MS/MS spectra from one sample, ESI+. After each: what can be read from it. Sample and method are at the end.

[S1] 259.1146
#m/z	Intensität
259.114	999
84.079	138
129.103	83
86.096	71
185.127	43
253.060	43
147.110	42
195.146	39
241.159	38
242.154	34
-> Small ions: 86.096 C5H12N+. Possible markers: 86.096 (leucine or isoleucine immonium). Observed at 2.0 min.

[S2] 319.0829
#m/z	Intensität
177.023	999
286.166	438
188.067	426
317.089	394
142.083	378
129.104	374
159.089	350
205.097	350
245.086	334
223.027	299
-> No annotation. Observed at 1.8 min.

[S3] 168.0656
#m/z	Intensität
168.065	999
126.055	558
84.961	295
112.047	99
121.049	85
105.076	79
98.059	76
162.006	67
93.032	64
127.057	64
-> Likely formula C8H9NO3 ([M+H]+, ion C8H10NO3+). Observed at 1.8 min.

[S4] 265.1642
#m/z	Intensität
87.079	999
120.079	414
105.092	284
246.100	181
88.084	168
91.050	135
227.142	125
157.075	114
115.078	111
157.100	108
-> Small ions: 105.092 C5H13O2+. Observed at 1.8 min.

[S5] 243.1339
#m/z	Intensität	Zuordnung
197.129	999	C10H17N2O2+ (loss of CH2O2)
86.096	640	C5H12N+ (loss of C6H7NO4)
225.125	621
198.136	233
185.132	211
227.139	179
189.042	162
146.993	141
129.064	104
132.013	104
-> Likely formula C11H18N2O4 ([M+H]+, ion C11H19N2O4+). Class: Carboxylic acids and derivatives. Estimated probability 0.84. Observed at 1.9 min.
Chance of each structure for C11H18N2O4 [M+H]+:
Pyroglutamylleucine, CC(C)CC(NC(=O)C1CCC(=O)N1)C(=O)O: 0.20
PyroglutamylIsoleucine, CCC(C)C(NC(=O)C1CCC(=O)N1)C(=O)O: 0.07
none of these: 0.73

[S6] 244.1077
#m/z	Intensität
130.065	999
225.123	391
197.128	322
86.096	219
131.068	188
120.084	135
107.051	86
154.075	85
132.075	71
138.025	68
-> Likely formula C13H13N3O2 ([M+H]+, ion C13H14N3O2+). Observed at 1.7 min.

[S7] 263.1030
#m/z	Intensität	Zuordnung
245.092	999	C13H13N2O3+ (loss of H2O)
120.079	896	C8H10N+ (loss of C5H5NO4)
87.080	829	C5H11O+ (loss of C8H4N2O3)
91.053	759
116.069	516	C5H10NO2+ (loss of C8H5NO2)
175.086	343	C10H11N2O+ (loss of C3H4O3)
105.096	277
130.065	265	C9H8N+ (loss of C4H7NO4)
203.079	217	C11H11N2O2+ (loss of C2H4O2)
204.093	173
-> Likely formula C13H14N2O4 ([M+H]+, ion C13H15N2O4+). Estimated probability 0.83. Observed at 1.8 min.
Chance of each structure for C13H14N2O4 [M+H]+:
O=C(O)CC1NC(=O)C(Cc2ccccc2)NC1=O: 0.18
none of these: 0.82

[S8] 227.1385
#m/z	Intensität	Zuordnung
227.138	999	C11H19N2O3+ precursor
121.051	313	C7H7NO+•
86.096	254	C5H12N+ (loss of C6H7NO3)
112.045	215
199.144	137	C10H19N2O2+ (loss of CO)
170.068	86	C7H10N2O3+•
177.017	86
181.136	66
87.078	65
86.060	64	C4H8NO+ (loss of C7H11NO2)
-> Best ion formula, uncertain: C11H19N2O3+. Class: Carboxylic acids and derivatives. Estimated probability 0.66. Observed at 1.7 min.

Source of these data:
Source given for the study: Homo sapiens
Mass spectrometer: maXis
Sample: medium: reinforced clostridial medium; method: C18 reverse phase, positive ESI, maXis Impact HD; extract: SPE, 100% methanol elution; strain: Propionibacterium acnes HL027PA2; material: culture supernatant; setting: anaerobic
Data set: HMP cultures full set
Tags: bacteria, cultures, gut
